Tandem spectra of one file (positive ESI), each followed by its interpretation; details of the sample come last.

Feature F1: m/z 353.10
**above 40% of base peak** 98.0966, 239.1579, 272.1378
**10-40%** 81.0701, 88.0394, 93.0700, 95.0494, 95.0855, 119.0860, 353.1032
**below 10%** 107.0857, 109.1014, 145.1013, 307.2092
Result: By mass alone: 119.0860 C9H11+, 109.1014 C8H13+, 107.0857 C8H11+, 98.0966 C6H12N+, 95.0855 C7H11+, 95.0494 C6H7O+, 93.0700 C7H9+, 88.0394 C3H6NO2+, 81.0701 C6H9+. Eluted at 8.6 min.

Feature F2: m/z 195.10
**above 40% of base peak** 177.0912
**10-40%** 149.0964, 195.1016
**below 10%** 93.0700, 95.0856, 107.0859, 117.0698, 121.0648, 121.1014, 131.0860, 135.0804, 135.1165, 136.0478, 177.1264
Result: By mass alone: 149.0964 C10H13O+, 135.0804 C9H11O+, 121.1014 C9H13+, 121.0648 C8H9O+, 107.0859 C8H11+. Eluted at 8.9 min.

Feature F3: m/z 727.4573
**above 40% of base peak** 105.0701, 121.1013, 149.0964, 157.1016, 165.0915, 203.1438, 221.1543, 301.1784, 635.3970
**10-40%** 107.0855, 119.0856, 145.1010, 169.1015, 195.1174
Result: By mass alone: 169.1015 C13H13+, 165.0915 C10H13O2+, 149.0964 C10H13O+, 121.1013 C9H13+, 119.0856 C9H11+, 107.0855 C8H11+, 105.0701 C8H9+. Eluted at 10.7 min.

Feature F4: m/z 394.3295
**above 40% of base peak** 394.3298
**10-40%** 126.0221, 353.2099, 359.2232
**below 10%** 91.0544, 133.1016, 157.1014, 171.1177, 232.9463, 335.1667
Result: By mass alone: 91.0544 C7H7+. Eluted at 10.5 min.

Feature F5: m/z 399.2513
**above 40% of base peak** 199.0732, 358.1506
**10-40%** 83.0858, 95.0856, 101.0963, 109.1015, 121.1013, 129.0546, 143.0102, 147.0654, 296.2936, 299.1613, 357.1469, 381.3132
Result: By mass alone: 147.0654 C6H11O4+, 129.0546 C6H9O3+, 121.1013 C9H13+, 109.1015 C8H13+, 101.0963 C6H13O+, 95.0856 C7H11+, 83.0858 C6H11+. Eluted at 10.5 min.

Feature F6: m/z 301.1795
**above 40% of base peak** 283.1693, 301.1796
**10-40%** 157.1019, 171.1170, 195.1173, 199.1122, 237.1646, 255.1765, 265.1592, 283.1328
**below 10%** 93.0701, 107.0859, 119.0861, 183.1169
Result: By mass alone: 171.1170 C13H15+, 119.0861 C9H11+, 107.0859 C8H11+, 93.0701 C7H9+. Eluted at 8.5 min.

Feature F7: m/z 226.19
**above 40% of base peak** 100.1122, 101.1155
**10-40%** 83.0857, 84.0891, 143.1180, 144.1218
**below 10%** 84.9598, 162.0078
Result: By mass alone: 143.1180 C7H15N2O+, 100.1122 C6H14N+, 83.0857 C6H11+. Eluted at 8.4 min.

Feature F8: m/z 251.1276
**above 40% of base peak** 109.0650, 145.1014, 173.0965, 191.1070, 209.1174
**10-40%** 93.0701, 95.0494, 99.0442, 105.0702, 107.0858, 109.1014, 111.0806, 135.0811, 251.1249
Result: By mass alone: 135.0811 C9H11O+, 111.0806 C7H11O+, 109.1014 C8H13+, 109.0650 C7H9O+, 107.0858 C8H11+, 105.0702 C8H9+, 99.0442 C5H7O2+, 95.0494 C6H7O+, 93.0701 C7H9+. Eluted at 9.3 min.

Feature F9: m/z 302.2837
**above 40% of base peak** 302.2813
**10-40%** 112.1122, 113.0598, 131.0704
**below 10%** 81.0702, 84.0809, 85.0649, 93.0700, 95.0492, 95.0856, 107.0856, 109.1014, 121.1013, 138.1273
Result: By mass alone: 121.1013 C9H13+, 112.1122 C7H14N+, 109.1014 C8H13+, 107.0856 C8H11+, 95.0856 C7H11+, 95.0492 C6H7O+, 93.0700 C7H9+, 85.0649 C5H9O+, 84.0809 C5H10N+, 81.0702 C6H9+. Eluted at 9.8 min.

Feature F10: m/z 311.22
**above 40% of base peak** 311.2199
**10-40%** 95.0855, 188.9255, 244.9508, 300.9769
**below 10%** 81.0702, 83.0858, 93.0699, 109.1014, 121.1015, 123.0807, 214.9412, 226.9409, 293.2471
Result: By mass alone: 123.0807 C8H11O+, 109.1014 C8H13+, 95.0855 C7H11+, 93.0699 C7H9+, 83.0858 C6H11+, 81.0702 C6H9+. Eluted at 10.8 min.

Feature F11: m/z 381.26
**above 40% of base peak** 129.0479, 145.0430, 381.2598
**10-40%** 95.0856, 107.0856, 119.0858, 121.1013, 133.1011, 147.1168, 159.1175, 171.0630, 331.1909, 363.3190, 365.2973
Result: By mass alone: 159.1175 C12H15+, 147.1168 C11H15+, 121.1013 C9H13+, 119.0858 C9H11+, 107.0856 C8H11+, 95.0856 C7H11+. Eluted at 9.8 min.

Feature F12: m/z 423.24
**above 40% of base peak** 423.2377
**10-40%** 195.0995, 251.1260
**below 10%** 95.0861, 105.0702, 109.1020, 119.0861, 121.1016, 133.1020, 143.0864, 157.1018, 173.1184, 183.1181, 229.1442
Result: By mass alone: 121.1016 C9H13+, 119.0861 C9H11+, 105.0702 C8H9+, 95.0861 C7H11+. Eluted at 9.4 min.

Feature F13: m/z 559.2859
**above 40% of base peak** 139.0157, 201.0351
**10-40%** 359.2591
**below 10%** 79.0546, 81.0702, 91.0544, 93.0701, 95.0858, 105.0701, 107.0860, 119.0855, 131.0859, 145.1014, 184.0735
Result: By mass alone: 131.0859 C10H11+, 119.0855 C9H11+, 95.0858 C7H11+, 93.0701 C7H9+, 91.0544 C7H7+, 81.0702 C6H9+, 79.0546 C6H7+. Eluted at 9.7 min.

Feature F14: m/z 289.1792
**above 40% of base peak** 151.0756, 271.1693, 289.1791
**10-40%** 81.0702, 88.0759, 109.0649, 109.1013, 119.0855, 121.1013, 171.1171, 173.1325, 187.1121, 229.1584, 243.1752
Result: By mass alone: 173.1325 C13H17+, 171.1171 C13H15+, 151.0756 C9H11O2+, 121.1013 C9H13+, 119.0855 C9H11+, 109.1013 C8H13+, 109.0649 C7H9O+, 88.0759 C4H10NO+, 81.0702 C6H9+. Eluted at 9.2 min.

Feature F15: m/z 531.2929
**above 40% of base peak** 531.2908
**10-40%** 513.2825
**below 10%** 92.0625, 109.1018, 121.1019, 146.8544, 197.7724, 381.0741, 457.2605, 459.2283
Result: By mass alone: 109.1018 C8H13+. Eluted at 10.6 min.

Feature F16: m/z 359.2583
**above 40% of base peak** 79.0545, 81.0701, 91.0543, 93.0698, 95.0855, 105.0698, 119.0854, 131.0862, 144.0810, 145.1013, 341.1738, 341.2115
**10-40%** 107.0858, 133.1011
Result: By mass alone: 144.0810 C10H10N+, 119.0854 C9H11+, 107.0858 C8H11+, 105.0698 C8H9+, 95.0855 C7H11+, 93.0698 C7H9+, 91.0543 C7H7+, 81.0701 C6H9+, 79.0545 C6H7+. Eluted at 9.9 min.

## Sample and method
Source given for the study: environmental samples
Acquired on: Q Exactive
Run details: latitude and longitude as deposited: 34.85 N, 121.47 W; material: seawater dissolved organic matter; extract: PPL solid-phase extraction, methanol elution; method: C18 reverse phase, positive ESI, Q Exactive
Project: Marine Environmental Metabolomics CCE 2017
